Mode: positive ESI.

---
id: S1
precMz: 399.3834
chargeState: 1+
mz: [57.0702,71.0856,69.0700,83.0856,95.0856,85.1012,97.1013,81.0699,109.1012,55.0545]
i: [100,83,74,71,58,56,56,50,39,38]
annotation: ["C4H9+","C5H11+","C5H9+","C6H11+","C7H11+","C6H13+","C7H13+","C6H9+","C8H13+","C4H7+"]
Call: C25H51O3+; most likely C25H50O3 as [M+H]+. No structure assigned. Confidence 0.99. RT = 10.3 min.
Chance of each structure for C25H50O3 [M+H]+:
  methyl 16-hydroxytetracosanoate, CCCCCCCCC(O)CCCCCCCCCCCCCCC(=O)OC 5%
  methyl 13-hydroxytetracosanoate, CCCCCCCCCCCC(O)CCCCCCCCCCCC(=O)OC 4%
  methyl 15-hydroxytetracosanoate, CCCCCCCCCC(O)CCCCCCCCCCCCCC(=O)OC 3%
  methyl 10-hydroxytetracosanoate, CCCCCCCCCCCCCCC(O)CCCCCCCCC(=O)OC 3%
  something else 85%

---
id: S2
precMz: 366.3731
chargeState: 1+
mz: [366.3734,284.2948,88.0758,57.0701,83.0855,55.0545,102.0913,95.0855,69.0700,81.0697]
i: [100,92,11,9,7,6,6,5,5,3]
annotation: ["C24H48NO+ (precursor)","C18H38NO+ (C6H10 lost)","C4H10NO+","C4H9+","C6H11+","C4H7+","C5H12NO+","C7H11+","C5H9+",null]
Call: [M+H]+ of C24H47NO; a weak lead is N-cyclohexyloctadecanamide, CCCCCCCCCCCCCCCCCC(=O)NC1CCCCC1 or something close to it. Confidence 0.70. RT = 9.8 min.
Chance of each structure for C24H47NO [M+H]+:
  N-cyclohexyloctadecanamide, CCCCCCCCCCCCCCCCCC(=O)NC1CCCCC1 70%
  something else 30%

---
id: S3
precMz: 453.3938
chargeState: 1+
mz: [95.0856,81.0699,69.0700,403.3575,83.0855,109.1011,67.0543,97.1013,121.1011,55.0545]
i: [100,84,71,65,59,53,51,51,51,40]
annotation: ["C7H11+","C6H9+","C5H9+","C27H47O2+ (CH6O2 lost)","C6H11+","C8H13+","C5H7+","C7H13+","C9H13+","C4H7+"]
Call: Tentatively the lipid FA 27:2;O2 methyl ester (C28H52O4, [M+H]+). Confidence 0.59. RT = 9.8 min

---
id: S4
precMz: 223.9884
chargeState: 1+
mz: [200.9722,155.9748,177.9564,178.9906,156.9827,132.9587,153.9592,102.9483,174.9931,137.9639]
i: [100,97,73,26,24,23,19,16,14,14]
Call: Reads as inorganic or metal-containing ion. Confidence 0.80. RT = 10.4 min

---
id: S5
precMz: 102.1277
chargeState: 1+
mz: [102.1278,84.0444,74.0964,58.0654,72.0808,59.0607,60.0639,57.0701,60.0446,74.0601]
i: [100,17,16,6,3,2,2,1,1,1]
annotation: ["C6H16N+ (precursor)",null,"C4H12N+ (C2H4 lost)","C3H8N+ (C3H8 lost)","C4H10N+ (C2H6 lost)",null,null,"C4H9+ (C2H7N lost)",null,null]
Call: The ion is C6H16N+. Confidence 0.99. RT = 10.1 min

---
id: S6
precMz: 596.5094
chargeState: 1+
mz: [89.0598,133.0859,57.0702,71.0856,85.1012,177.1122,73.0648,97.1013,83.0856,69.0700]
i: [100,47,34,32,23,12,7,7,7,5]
annotation: [null,null,"C4H9+","C5H11+","C6H13+",null,"C4H9O+","C7H13+","C6H11+","C5H9+"]
Call: [M+NH4]+ of C32H66O8; a weak lead is CCCCCCCCCCCCCCCCCCOCCOCCOCCOCCOCCOCCOCCO or something close to it. Confidence 0.51. RT = 9.6 min.
Chance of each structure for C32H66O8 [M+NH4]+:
  CCCCCCCCCCCCCCCCCCOCCOCCOCCOCCOCCOCCOCCO 51%
  something else 49%

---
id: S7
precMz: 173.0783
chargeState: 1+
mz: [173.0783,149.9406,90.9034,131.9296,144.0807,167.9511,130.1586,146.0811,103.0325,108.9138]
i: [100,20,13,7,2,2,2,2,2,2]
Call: Best ion formula, uncertain: C6H14NaO4+. RT = 9.7 min

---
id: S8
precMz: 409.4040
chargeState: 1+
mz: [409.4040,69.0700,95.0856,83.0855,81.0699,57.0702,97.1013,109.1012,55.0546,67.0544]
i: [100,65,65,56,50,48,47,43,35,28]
annotation: ["C27H53O2+ (precursor)","C5H9+","C7H11+","C6H11+","C6H9+","C4H9+","C7H13+","C8H13+","C4H7+","C5H7+"]
Call: C27H53O2+; most likely C27H52O2 as [M+H]+. No structure assigned. Confidence 0.87. RT = 10.3 min

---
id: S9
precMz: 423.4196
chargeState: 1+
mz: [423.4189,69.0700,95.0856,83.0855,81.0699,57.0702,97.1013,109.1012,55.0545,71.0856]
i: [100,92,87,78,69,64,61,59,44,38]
annotation: ["C28H55O2+ (precursor)","C5H9+","C7H11+","C6H11+","C6H9+","C4H9+","C7H13+","C8H13+","C4H7+","C5H11+"]
Call: C28H55O2+; most likely C28H54O2 as [M+H]+. No structure assigned. Confidence 0.87. RT = 10.6 min

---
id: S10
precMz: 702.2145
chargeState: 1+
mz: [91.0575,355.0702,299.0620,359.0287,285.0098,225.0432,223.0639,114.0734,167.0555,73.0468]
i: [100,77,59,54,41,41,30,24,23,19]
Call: Reads as siloxane background ion. Confidence 0.95. RT = 9.9 min

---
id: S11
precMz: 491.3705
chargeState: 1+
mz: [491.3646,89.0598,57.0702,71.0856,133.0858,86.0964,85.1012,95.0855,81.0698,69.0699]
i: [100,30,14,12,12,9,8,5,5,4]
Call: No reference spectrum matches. Ranked ion formulas (unconfirmed): C25H51N2O7+, score 0.14. By mass alone: 95.0855 C7H11+, 89.0598 C4H9O2+, 86.0964 C5H12N+, 85.1012 C6H13+, 81.0698 C6H9+, 71.0856 C5H11+, 69.0699 C5H9+, 57.0702 C4H9+. Possible markers: 89.0598 (polyethylene glycol unit), 86.0964 (leucine or isoleucine immonium). RT = 9.6 min

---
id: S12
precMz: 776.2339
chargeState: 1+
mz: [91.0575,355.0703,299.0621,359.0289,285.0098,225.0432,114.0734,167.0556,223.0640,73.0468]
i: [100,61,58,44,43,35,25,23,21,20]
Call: Reads as siloxane background ion. Confidence 0.95. RT = 10.5 min

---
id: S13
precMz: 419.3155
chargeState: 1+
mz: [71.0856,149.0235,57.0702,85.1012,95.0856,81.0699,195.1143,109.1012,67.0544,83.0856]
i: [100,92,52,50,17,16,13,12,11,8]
annotation: ["C5H11+","C8H5O3+","C4H9+","C6H13+","C7H11+","C6H9+",null,"C8H13+","C5H7+","C6H11+"]
Call: [M+H]+ of C26H42O4; a weak lead is Diisononyl phthalate, CC(C)CCCCCCOC(=O)c1ccccc1C(=O)OCCCCCCC(C)C or something close to it. Confidence 0.69. RT = 9.7 min.
Chance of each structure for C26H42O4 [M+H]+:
  Diisononyl phthalate, CC(C)CCCCCCOC(=O)c1ccccc1C(=O)OCCCCCCC(C)C 29%
  Dinonyl phthalate, CCCCCCCCCOC(=O)c1ccccc1C(=O)OCCCCCCCCC 5%
  Bis(3,5,5-trimethylhexyl) phthalate, CC(CCOC(=O)c1ccccc1C(=O)OCCC(C)CC(C)(C)C)CC(C)(C)C 5%
  Maxacalcitol, C=C1C(=CC=C2CCCC3(C)C2CCC3C(C)OCCC(C)(C)O)CC(O)CC1O 4%
  something else 57%

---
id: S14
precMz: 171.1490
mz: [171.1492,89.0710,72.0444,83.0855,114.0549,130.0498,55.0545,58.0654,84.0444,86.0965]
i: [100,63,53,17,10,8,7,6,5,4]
annotation: ["C9H19N2O+ (precursor)","C3H9N2O+ (C6H10 lost)","C3H6NO+ (C6H13N lost)","C6H11+ (C3H8N2O lost)",null,null,"C4H7+","C3H8N+","C4H6NO+ (C5H13N lost)","C5H12N+ (C4H7NO lost)"]
Call: Tentatively 3-Cyclohexyl-1,1-dimethylurea, CN(C)C(=O)NC1CCCCC1 (C9H18N2O, [M+H]+). Confidence 0.52. RT = 10.7 min.
Chance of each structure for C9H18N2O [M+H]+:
  3-Cyclohexyl-1,1-dimethylurea, CN(C)C(=O)NC1CCCCC1 52%
  something else 48%

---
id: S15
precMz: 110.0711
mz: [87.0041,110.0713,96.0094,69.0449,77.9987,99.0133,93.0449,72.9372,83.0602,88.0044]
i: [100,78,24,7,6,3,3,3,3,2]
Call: C5H8N3+; most likely C5H7N3 as [M+H]+. No structure assigned. Some main peaks are unassigned, so the spectrum may be mixed. RT = 10.6 min

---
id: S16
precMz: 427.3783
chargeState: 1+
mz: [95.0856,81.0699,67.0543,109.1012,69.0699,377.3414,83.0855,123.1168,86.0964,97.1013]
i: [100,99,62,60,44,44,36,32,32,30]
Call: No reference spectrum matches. Formula: undetermined. By mass alone: 123.1168 C9H15+, 109.1012 C8H13+, 97.1013 C7H13+, 95.0856 C7H11+, 86.0964 C5H12N+, 83.0855 C6H11+, 81.0699 C6H9+, 69.0699 C5H9+, 67.0543 C5H7+. Possible markers: 86.0964 (leucine or isoleucine immonium). RT = 9.9 min

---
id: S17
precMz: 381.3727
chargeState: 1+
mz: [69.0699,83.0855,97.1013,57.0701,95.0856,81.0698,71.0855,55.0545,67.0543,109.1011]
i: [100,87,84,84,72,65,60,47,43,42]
annotation: ["C5H9+","C6H11+","C7H13+","C4H9+","C7H11+","C6H9+","C5H11+","C4H7+","C5H7+","C8H13+"]
Call: C25H49O2+; most likely C25H48O2 as [M+H]+. No structure assigned. Confidence 0.75. RT = 10.2 min

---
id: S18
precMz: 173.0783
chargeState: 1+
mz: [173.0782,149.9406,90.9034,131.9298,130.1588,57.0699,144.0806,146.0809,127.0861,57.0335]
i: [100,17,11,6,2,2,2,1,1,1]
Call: Best ion formula, uncertain: C6H14NaO4+. RT = 10.0 min

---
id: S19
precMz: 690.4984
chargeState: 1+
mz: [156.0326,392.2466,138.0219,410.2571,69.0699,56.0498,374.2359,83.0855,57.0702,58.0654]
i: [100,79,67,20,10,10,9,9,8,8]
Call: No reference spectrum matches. Formula: undetermined. By mass alone: 83.0855 C6H11+, 69.0699 C5H9+, 58.0654 C3H8N+, 57.0702 C4H9+, 56.0498 C3H6N+. RT = 9.7 min

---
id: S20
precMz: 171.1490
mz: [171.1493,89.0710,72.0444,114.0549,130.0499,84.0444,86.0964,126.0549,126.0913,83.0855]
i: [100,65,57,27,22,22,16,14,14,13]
annotation: ["C9H19N2O+ (precursor)","C3H9N2O+ (C6H10 lost)","C3H6NO+ (C6H13N lost)",null,null,"C4H6NO+ (C5H13N lost)","C5H12N+ (C4H7NO lost)",null,"C7H12NO+ (C2H7N lost)","C6H11+ (C3H8N2O lost)"]
Call: C9H19N2O+; most likely C9H18N2O as [M+H]+. No structure assigned. Confidence 0.79. RT = 10.1 min.
Chance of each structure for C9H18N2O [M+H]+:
  3-Cyclohexyl-1,1-dimethylurea, CN(C)C(=O)NC1CCCCC1 42%
  something else 58%

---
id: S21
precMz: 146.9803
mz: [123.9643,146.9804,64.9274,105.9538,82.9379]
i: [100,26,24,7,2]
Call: Likely magnesium adduct ion: MgC2H4N2O2Cl+. Confidence 0.69. RT = 10.6 min

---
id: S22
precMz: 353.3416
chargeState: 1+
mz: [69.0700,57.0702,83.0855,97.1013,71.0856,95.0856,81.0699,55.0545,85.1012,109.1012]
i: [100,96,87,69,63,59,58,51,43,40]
annotation: ["C5H9+","C4H9+","C6H11+","C7H13+","C5H11+","C7H11+","C6H9+","C4H7+","C6H13+","C8H13+"]
Call: Likely the lipid FA 23:1 (C23H44O2, [M+H]+). Confidence 0.83. RT = 10.0 min

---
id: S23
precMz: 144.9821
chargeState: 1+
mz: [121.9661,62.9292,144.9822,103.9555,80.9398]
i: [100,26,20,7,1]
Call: Reads as inorganic or metal-containing ion. Confidence 0.80. RT = 10.7 min

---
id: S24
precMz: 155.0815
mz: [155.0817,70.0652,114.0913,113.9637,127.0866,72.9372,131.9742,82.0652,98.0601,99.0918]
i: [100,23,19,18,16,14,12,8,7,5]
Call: Likely Cyclo-prolylglycine, O=C1NCC(=O)N2CCCC12 or a close isomer (C7H10N2O2, [M+H]+). RT = 10.3 min

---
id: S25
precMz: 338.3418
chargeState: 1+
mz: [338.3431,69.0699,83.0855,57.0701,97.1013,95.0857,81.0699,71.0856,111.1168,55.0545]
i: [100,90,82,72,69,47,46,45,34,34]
annotation: ["C22H44NO+ (precursor)","C5H9+","C6H11+","C4H9+","C7H13+","C7H11+","C6H9+","C5H11+","C8H15+","C4H7+"]
Call: C22H44NO+; most likely C22H43NO as [M+H]+. No structure assigned. Confidence 0.93. RT = 10.0 min

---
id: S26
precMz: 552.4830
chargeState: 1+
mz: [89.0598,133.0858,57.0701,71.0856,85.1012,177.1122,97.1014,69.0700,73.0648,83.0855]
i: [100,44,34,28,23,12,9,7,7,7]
annotation: [null,null,"C4H9+","C5H11+","C6H13+",null,"C7H13+","C5H9+","C4H9O+","C6H11+"]
Call: [M+NH4]+ of C30H62O7; a weak lead is CCCCCCCCCCCCCCCCCCOCCOCCOCCOCCOCCOCCO or something close to it. Confidence 0.66. RT = 9.6 min.
Chance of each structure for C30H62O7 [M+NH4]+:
  CCCCCCCCCCCCCCCCCCOCCOCCOCCOCCOCCOCCO 66%
  something else 34%

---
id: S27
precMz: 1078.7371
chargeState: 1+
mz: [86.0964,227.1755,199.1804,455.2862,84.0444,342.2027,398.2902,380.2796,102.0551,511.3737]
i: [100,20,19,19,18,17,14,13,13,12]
annotation: ["C5H12N+","C12H23N2O2+","C11H23N2O+",null,"C4H6NO+",null,null,null,"C4H8NO2+",null]
Call: [M+H]+ of C56H99N7O13; a weak lead is pumilacidin C, CCC(C)C1NC(=O)C(CC(C)C)NC(=O)C(CC(=O)O)NC(=O)C(CC(C)C)NC(=O)C(CC(C)C)NC(=O)C(CC(C)C)NC(=O)C(CCC(=O)O)NC(=O)CC(CCCCCCCCCCCC(C)C)OC1=O or something close to it. Confidence 0.51. RT = 9.8 min.
Chance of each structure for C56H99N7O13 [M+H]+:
  pumilacidin C, CCC(C)C1NC(=O)C(CC(C)C)NC(=O)C(CC(=O)O)NC(=O)C(CC(C)C)NC(=O)C(CC(C)C)NC(=O)C(CC(C)C)NC(=O)C(CCC(=O)O)NC(=O)CC(CCCCCCCCCCCC(C)C)OC1=O 29%
  something else 71%

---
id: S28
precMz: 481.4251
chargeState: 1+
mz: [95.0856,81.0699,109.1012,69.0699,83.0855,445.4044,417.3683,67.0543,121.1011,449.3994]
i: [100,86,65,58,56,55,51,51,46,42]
annotation: ["C7H11+","C6H9+","C8H13+","C5H9+","C6H11+","C30H53O2+ (2 H2O lost)",null,"C5H7+","C9H13+","C29H53O3+ (CH4O lost)"]
Call: Tentatively the lipid FA 29:2;O2 methyl ester (C30H56O4, [M+H]+). Confidence 0.67. RT = 10.0 min

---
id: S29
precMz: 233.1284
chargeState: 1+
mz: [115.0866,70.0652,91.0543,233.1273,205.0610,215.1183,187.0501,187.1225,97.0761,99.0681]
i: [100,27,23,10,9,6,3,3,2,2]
annotation: ["C5H11N2O+","C4H8N+","C7H7+","C13H17N2O2+ (precursor)",null,"C13H15N2O+ (H2O lost)",null,null,null,null]
Call: [M+H]+ of C13H16N2O2; a weak lead is N-(2-oxopiperidin-3-yl)-2-phenylacetamide, O=C(Cc1ccccc1)NC1CCCNC1=O or something close to it. Confidence 0.52. RT = 9.9 min.
Chance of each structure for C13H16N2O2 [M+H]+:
  N-(2-oxopiperidin-3-yl)-2-phenylacetamide, O=C(Cc1ccccc1)NC1CCCNC1=O 42%
  something else 58%

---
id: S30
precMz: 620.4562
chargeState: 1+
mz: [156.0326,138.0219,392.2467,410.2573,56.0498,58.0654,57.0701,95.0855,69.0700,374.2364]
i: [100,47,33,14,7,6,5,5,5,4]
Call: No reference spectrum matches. Ranked ion formulas (unconfirmed): C33H66NO7S+, score 0.82. Under C33H66NO7S+: fragment formulas: 410.2573 C19H40NO6S+, 392.2467 C19H38NO5S+, 374.2364 C19H36NO4S+, 156.0326 C3H10NO4S+, 138.0219 C3H8NO3S+, 95.0855 C7H11+, 69.0700 C5H9+, 58.0654 C3H8N+, 57.0701 C4H9+, 56.0498 C3H6N+. RT = 10.3 min

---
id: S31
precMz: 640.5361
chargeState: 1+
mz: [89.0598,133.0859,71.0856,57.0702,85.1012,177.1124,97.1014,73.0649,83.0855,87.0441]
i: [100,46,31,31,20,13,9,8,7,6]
annotation: [null,null,"C5H11+","C4H9+","C6H13+",null,"C7H13+","C4H9O+","C6H11+","C4H7O2+"]
Call: [M+NH4]+ of C34H70O9; a weak lead is CCCCCCCCCCCCCCCCCCOCCOCCOCCOCCOCCOCCOCCOCCO or something close to it. Confidence 0.62. RT = 9.6 min.
Chance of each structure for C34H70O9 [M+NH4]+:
  CCCCCCCCCCCCCCCCCCOCCOCCOCCOCCOCCOCCOCCOCCO 62%
  something else 38%

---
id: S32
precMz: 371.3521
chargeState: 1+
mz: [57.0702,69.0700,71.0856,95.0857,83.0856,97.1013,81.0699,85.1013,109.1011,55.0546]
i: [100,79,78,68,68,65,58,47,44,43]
annotation: ["C4H9+","C5H9+","C5H11+","C7H11+","C6H11+","C7H13+","C6H9+","C6H13+","C8H13+","C4H7+"]
Call: C23H47O3+; most likely C23H46O3 as [M+H]+. No structure assigned. Class: Fatty Acyls. Confidence 0.99. RT = 9.6 min.
Chance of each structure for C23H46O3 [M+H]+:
  methyl 12-hydroxydocosanoate, CCCCCCCCCCC(O)CCCCCCCCCCC(=O)OC 5%
  methyl 11-hydroxydocosanoate, CCCCCCCCCCCC(O)CCCCCCCCCC(=O)OC 4%
  methyl 10-hydroxydocosanoate, CCCCCCCCCCCCC(O)CCCCCCCCC(=O)OC 4%
  methyl 5-hydroxydocosanoate, CCCCCCCCCCCCCCCCCC(O)CCCC(=O)OC 3%
  something else 84%

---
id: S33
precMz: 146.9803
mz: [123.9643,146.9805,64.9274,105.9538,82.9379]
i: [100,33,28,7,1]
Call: Likely magnesium adduct ion: MgC2H4N2O2Cl+. Confidence 0.69. RT = 9.8 min

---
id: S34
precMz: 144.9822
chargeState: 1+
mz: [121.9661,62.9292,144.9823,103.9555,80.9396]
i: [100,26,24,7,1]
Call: Reads as inorganic or metal-containing ion. Confidence 0.80. RT = 9.9 min

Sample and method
Organism or sample type: Ruegeria arenilitoris
Instrument: Q Exactive Plus
Preparation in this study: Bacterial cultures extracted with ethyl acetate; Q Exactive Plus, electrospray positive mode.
Method: Q Exactive Plus, positive ESI
Extract: ethyl acetate
Material: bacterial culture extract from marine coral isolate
Project: 18 Bacterial Strains 03092020
Keywords: marine, bacteria
